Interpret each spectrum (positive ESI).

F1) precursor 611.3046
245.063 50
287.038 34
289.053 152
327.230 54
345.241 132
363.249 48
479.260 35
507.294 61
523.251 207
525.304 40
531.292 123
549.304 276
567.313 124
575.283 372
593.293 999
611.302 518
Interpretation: Candidate ion formulas, none certain: C26H47N2O14+ (score 0.21, explains 97%). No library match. RT = 5.5 min

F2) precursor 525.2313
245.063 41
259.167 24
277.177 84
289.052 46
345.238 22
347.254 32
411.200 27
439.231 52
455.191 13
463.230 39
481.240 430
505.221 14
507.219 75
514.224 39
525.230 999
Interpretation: Ion C24H38NaO11+, likely [M+Na]+ of C24H38O11; structure open. This scan alone may not settle the call. RT = 5.5 min.
Peak assignments: 259.167 C15H24NaO2+; 411.200 C19H32NaO8+; 439.231 C21H36NaO8+ (C3H2O3 lost); 481.240 C23H38NaO9+ (CO2 lost); 525.230 C24H38NaO11+ precursor

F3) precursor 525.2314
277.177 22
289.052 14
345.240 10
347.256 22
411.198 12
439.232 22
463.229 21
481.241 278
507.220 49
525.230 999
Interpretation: Ion C24H38NaO11+, likely [M+Na]+ of C24H38O11; structure open. RT = 5.4 min.
Peak assignments: 347.256 C20H36NaO3+; 439.232 C21H36NaO8+ (C3H2O3 lost); 481.241 C23H38NaO9+ (CO2 lost); 507.220 C24H36NaO10+ (H2O lost); 525.230 C24H38NaO11+ precursor

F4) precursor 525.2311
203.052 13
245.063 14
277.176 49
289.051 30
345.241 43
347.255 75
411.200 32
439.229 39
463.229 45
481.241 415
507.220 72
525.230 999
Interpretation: Ion C24H38NaO11+, likely [M+Na]+ of C24H38O11; structure open. RT = 5.4 min.
Peak assignments: 345.241 C20H34NaO3+; 411.200 C19H32NaO8+; 481.241 C23H38NaO9+ (CO2 lost); 507.220 C24H36NaO10+ (H2O lost); 525.230 C24H38NaO11+ precursor

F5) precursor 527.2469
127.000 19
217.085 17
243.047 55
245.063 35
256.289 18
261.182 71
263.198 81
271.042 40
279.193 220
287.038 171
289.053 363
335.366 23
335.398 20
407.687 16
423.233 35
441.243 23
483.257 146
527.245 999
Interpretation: Ion C24H40NaO11+, likely [M+Na]+ of C24H40O11; structure open. RT = 5.2 min.
Peak assignments: 217.085 C11H14NaO3+; 243.047 C8H12NaO7+; 261.182 C15H26NaO2+; 263.198 C15H28NaO2+; 279.193 C15H28NaO3+; 287.038 C9H12NaO9+; 289.053 C9H14NaO9+; 483.257 C23H40NaO9+ (CO2 lost); 527.245 C24H40NaO11+ precursor

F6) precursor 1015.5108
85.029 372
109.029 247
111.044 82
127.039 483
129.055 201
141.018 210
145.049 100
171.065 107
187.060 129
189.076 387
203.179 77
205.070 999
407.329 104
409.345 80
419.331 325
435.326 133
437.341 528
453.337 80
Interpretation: Ion C50H79O21+, likely [M+H]+ of C50H78O21; structure open. RT = 5.3 min

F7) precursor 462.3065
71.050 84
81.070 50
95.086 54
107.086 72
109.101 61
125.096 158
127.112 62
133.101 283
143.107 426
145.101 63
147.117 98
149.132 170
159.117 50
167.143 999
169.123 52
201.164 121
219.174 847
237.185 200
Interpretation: Ion C23H44NO8+, likely [M+NH4]+ of C23H40O8; structure open. RT = 5.2 min.
Peak assignments: 71.050 C4H7O+; 81.070 C6H9+; 95.086 C7H11+; 107.086 C8H11+; 109.101 C8H13+; 125.096 C8H13O+; 127.112 C8H15O+; 133.101 C10H13+; 143.107 C8H15O2+; 145.101 C11H13+; 147.117 C11H15+; 149.132 C11H17+; 159.117 C12H15+; 167.143 C11H19O+; 169.123 C10H17O2+; 201.164 C15H21+; 219.174 C15H23O+; 237.185 C15H25O2+

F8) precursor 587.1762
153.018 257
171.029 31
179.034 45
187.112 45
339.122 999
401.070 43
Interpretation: Ion C29H31O13+, likely [M+H]+ of C29H30O13; structure open. Likely class: Flavonoids. RT = 5.4 min.
Structure candidates for C29H30O13 [M+H]+, most likely first: 0.10 CC1(C)C=Cc2cc(C3CC(=O)c4c(O)cc(OC5OC(COC(=O)CC(=O)O)C(O)C(O)C5O)cc4O3)ccc2O1 (in silico); 0.90 other
Peak assignments: 153.018 C7H5O4+; 179.034 C9H7O4+; 187.112 C13H15O+; 339.122 C20H19O5+

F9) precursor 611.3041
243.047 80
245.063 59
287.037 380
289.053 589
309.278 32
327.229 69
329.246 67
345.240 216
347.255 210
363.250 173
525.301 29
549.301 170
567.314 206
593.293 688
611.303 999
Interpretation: Ion C29H48NaO12+, likely [M+Na]+ of C29H48O12; structure open. RT = 5.3 min

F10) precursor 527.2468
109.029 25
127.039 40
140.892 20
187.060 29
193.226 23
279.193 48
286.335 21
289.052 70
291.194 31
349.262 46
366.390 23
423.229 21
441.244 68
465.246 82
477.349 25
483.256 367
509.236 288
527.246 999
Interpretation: Ion C24H40NaO11+, likely [M+Na]+ of C24H40O11; structure open. RT = 5.5 min

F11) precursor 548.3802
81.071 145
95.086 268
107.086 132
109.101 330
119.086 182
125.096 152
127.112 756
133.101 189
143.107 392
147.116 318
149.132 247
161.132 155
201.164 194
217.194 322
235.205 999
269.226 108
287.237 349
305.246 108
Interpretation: Low-mass fragments fit 161.132 C12H17+, 149.132 C11H17+, 133.101 C10H13+, 119.086 C9H11+, 109.101 C8H13+, 107.086 C8H11+, 95.086 C7H11+, 81.071 C6H9+. No confident formula. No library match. RT = 5.3 min

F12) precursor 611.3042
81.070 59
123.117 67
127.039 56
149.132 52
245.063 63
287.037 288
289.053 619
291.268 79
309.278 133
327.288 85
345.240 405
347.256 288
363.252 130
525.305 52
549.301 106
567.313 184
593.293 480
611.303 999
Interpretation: Ion C29H48NaO12+, likely [M+Na]+ of C29H48O12; structure open. RT = 5.3 min.
Peak assignments: 81.070 C6H9+; 123.117 C9H15+; 127.039 C6H7O3+; 149.132 C11H17+; 309.278 C18H38NaO2+; 345.240 C20H34NaO3+; 347.256 C20H36NaO3+; 363.252 C20H36NaO4+; 525.305 C26H46NaO9+ (C3H2O3 lost); 593.293 C29H46NaO11+ (H2O lost); 611.303 C29H48NaO12+ precursor

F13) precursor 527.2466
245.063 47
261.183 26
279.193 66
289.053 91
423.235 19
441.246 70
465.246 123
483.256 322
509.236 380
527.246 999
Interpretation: Ion C24H40NaO11+, likely [M+Na]+ of C24H40O11; structure open. RT = 5.4 min.
Peak assignments: 245.063 C8H14NaO7+; 261.183 C15H26NaO2+; 279.193 C15H28NaO3+; 423.235 C21H36NaO7+; 441.246 C21H38NaO8+ (C3H2O3 lost); 465.246 C23H38NaO8+ (CH2O3 lost); 483.256 C23H40NaO9+ (CO2 lost); 509.236 C24H38NaO10+ (H2O lost); 527.246 C24H40NaO11+ precursor

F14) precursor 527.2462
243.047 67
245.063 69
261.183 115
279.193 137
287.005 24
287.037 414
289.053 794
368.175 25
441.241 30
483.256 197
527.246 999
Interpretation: Ion formula probably C24H40NaO11+. This ion alone may not settle the call. RT = 5.1 min.
Peak assignments: 245.063 C8H14NaO7+; 261.183 C15H26NaO2+; 289.053 C9H14NaO9+; 483.256 C23H40NaO9+ (CO2 lost); 527.246 C24H40NaO11+ precursor

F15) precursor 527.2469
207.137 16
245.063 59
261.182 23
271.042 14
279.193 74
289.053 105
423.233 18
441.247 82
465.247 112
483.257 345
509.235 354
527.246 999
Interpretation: Ion C24H40NaO11+, likely [M+Na]+ of C24H40O11; structure open. RT = 5.4 min.
Peak assignments: 207.137 C11H20NaO2+; 245.063 C8H14NaO7+; 279.193 C15H28NaO3+; 289.053 C9H14NaO9+; 441.247 C21H38NaO8+ (C3H2O3 lost); 465.247 C23H38NaO8+ (CH2O3 lost); 483.257 C23H40NaO9+ (CO2 lost); 509.235 C24H38NaO10+ (H2O lost); 527.246 C24H40NaO11+ precursor

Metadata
Organism listed for the study: Viridiplantae
Instrument: Orbitrap Fusion
Setting: botanical garden, adult live plants
Material: leaf
Data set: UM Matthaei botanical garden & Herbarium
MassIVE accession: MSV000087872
